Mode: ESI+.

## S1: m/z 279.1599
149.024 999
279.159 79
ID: Likely formula C16H22O4 ([M+H]+, ion C16H23O4+). Likely class: Benzene and substituted derivatives. Confidence 0.83. RT = 1067 s.
Candidates for C16H22O4 [M+H]+, with the chance of each: 26% Dibutyl phthalate, CCCCOC(=O)c1ccccc1C(=O)OCCCC; 6% Diisobutyl phthalate, CC(C)COC(=O)c1ccccc1C(=O)OCC(C)C; 5% Octyl hydrogen phthalate, CCCCCCCCOC(=O)c1ccccc1C(=O)O; 63% none of these

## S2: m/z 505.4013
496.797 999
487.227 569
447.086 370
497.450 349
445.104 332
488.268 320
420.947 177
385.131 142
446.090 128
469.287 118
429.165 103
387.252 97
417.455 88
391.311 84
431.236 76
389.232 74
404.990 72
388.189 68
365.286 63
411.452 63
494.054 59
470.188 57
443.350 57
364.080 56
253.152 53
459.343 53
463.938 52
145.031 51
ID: Tentative composition C30H53N2O4+. This scan alone may not settle the call. Some main peaks are unassigned, so the spectrum may be mixed. RT = 1069 s

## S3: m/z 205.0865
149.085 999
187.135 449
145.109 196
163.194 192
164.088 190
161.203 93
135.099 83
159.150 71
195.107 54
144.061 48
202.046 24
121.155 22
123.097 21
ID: Tentative composition C12H13O3+. This scan alone may not settle the call. Some main peaks are unassigned, so the spectrum may be mixed. RT = 1073 s

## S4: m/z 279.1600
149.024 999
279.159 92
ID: Likely formula C16H22O4 ([M+H]+, ion C16H23O4+). Likely class: Benzene and substituted derivatives. Confidence 0.83. RT = 1076 s.
Candidates for C16H22O4 [M+H]+, with the chance of each: 26% Diisobutyl phthalate, CC(C)COC(=O)c1ccccc1C(=O)OCC(C)C; 5% Octyl hydrogen phthalate, CCCCCCCCOC(=O)c1ccccc1C(=O)O; 5% Dibutyl phthalate, CCCCOC(=O)c1ccccc1C(=O)OCCCC; 64% none of these

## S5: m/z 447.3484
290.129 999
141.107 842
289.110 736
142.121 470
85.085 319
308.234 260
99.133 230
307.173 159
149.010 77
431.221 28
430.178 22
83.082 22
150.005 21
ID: Tentative composition C28H47O4+. This scan alone may not settle the call. Some main peaks are unassigned, so the spectrum may be mixed. RT = 1077 s

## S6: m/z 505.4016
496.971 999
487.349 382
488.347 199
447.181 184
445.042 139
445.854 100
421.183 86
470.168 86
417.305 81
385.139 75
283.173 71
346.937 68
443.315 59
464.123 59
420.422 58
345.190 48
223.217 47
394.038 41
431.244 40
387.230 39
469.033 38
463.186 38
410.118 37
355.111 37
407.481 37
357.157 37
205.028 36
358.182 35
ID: Tentative composition C30H53N2O4+. This scan alone may not settle the call. Some main peaks are unassigned, so the spectrum may be mixed. RT = 1078 s

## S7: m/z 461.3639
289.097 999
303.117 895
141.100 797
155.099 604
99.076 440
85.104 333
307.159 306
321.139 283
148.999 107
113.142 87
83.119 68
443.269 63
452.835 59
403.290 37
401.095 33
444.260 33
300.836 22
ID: Composition C29H49O4+; not identified further. This scan alone may not settle the call. Some main peaks are unassigned, so the spectrum may be mixed. RT = 1080 s

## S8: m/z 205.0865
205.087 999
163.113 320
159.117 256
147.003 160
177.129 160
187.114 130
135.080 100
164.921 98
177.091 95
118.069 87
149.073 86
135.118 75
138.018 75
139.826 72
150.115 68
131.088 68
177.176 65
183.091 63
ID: Tentative composition C12H13O3+. This scan alone may not settle the call. RT = 1082 s

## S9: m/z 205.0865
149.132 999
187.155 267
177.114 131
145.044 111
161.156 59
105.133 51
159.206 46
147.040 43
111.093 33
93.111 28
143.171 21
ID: Tentative composition C12H13O3+. This scan alone may not settle the call. Some main peaks are unassigned, so the spectrum may be mixed. RT = 1082 s

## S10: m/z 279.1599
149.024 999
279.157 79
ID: [M+H]+ of C16H22O4; a weak lead is Dibutyl phthalate, CCCCOC(=O)c1ccccc1C(=O)OCCCC or something close to it. Likely class: Benzene and substituted derivatives. Confidence 0.52. RT = 1084 s.
Candidates for C16H22O4 [M+H]+, with the chance of each: 52% Dibutyl phthalate, CCCCOC(=O)c1ccccc1C(=O)OCCCC; 7% Diisobutyl phthalate, CC(C)COC(=O)c1ccccc1C(=O)OCC(C)C; 5% MEHP, CCCCC(CC)COC(=O)c1ccccc1C(=O)O; 36% none of these

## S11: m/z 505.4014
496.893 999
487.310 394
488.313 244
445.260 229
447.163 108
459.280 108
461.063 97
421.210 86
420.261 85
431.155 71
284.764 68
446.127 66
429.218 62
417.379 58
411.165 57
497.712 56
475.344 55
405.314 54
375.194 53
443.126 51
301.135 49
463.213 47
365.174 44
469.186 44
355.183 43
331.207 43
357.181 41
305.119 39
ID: Tentative composition C30H53N2O4+. This scan alone may not settle the call. Some main peaks are unassigned, so the spectrum may be mixed. RT = 1086 s

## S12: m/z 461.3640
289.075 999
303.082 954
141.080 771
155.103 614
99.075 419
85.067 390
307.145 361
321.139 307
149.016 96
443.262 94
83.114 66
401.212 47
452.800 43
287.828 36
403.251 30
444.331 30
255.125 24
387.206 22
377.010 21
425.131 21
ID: Composition C29H49O4+; not identified further. This scan alone may not settle the call. Some main peaks are unassigned, so the spectrum may be mixed. RT = 1089 s

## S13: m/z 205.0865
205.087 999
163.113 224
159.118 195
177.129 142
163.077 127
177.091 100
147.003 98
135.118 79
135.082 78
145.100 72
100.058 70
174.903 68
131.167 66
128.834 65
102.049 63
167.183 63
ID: Tentative composition C12H13O3+. This scan alone may not settle the call. RT = 1089 s

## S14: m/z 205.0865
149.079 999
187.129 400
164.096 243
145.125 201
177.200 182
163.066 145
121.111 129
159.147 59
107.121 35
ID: Tentative composition C12H13O3+. This scan alone may not settle the call. Some main peaks are unassigned, so the spectrum may be mixed. RT = 1090 s

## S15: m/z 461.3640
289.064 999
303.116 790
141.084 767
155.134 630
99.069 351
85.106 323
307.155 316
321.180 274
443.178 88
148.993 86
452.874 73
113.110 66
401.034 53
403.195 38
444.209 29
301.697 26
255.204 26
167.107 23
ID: Tentative composition C29H49O4+. This scan alone may not settle the call. Some main peaks are unassigned, so the spectrum may be mixed. RT = 1097 s

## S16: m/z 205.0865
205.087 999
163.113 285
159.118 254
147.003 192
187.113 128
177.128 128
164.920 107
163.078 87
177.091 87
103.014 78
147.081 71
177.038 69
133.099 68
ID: Tentative composition C12H13O3+. This scan alone may not settle the call. RT = 1097 s

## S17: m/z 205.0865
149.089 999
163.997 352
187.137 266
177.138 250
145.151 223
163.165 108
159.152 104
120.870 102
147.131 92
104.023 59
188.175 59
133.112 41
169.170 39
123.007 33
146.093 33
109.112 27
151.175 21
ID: Tentative composition C12H13O3+. This scan alone may not settle the call. Some main peaks are unassigned, so the spectrum may be mixed. RT = 1098 s

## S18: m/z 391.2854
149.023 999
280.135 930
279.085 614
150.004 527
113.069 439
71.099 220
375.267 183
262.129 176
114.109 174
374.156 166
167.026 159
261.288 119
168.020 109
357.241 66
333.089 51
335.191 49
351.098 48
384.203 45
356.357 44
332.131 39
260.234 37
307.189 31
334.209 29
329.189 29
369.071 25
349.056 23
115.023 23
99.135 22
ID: Peaks explained: 357.241 C23H33O3+, 149.023 C8H5O3+. Tentative composition C24H39O4+. Some main peaks are unassigned, so the spectrum may be mixed. RT = 1104 s

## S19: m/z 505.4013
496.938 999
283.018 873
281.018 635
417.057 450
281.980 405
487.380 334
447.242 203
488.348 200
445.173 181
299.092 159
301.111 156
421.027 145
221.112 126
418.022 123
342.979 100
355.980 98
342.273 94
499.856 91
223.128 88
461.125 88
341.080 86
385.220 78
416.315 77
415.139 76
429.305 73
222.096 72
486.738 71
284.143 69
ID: Tentative composition C30H53N2O4+. This scan alone may not settle the call. Some main peaks are unassigned, so the spectrum may be mixed. RT = 1109 s

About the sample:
MS platform: LTQ Velos ETD
Study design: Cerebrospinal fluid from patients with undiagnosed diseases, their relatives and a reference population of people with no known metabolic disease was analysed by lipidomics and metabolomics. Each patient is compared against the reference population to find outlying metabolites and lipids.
Run type: blank
Method: LC-MS/MS lipidomics, positive mode
Dataset: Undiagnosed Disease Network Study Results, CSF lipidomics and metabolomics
